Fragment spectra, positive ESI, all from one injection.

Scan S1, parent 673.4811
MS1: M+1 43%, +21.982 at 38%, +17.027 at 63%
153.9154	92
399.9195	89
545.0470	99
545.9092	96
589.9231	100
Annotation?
Tentative composition C37H70O8P+. This scan alone may not settle the call. Some main peaks are unassigned, so the spectrum may be mixed. Eluted at 4.9 min. Energy setting: 30.

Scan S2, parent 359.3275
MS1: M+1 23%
120.1021	2
240.2328	100	C15H30NO+
241.2360	11
What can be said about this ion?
[M]+ of C20H43N2O3; probably CCCCCCCCCCCC(=O)NCCC[N+](C)(C)CC(O)CO or a near isomer. (p = 0.74). Eluted at 5.0 min. Energy setting: 30.
Possible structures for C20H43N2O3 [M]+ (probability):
  CCCCCCCCCCCC(=O)NCCC[N+](C)(C)CC(O)CO, p=0.74
  none of these, p=0.26

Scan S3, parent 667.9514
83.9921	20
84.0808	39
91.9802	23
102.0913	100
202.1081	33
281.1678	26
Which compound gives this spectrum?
By mass alone: 102.0913 C5H12NO+, 84.0808 C5H10N+. Often a marker: 84.0808 (lysine or pipecolate immonium); isomers are possible. Formula: undetermined. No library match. The spectrum may be mixed. Eluted at 5.0 min. Energy setting: 30.

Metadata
Acquired on: Thermo Orbitrap Exploris 120
Study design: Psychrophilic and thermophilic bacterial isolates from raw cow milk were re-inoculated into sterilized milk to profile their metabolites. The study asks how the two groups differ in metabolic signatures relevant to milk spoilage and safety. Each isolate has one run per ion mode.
Sample: treatment: psychrophilic isolate inoculated, 6.5 C for 10 days; method: positive ion mode; strain: isolate B61; material: sterilized milk culture; group: psychrophile
Title: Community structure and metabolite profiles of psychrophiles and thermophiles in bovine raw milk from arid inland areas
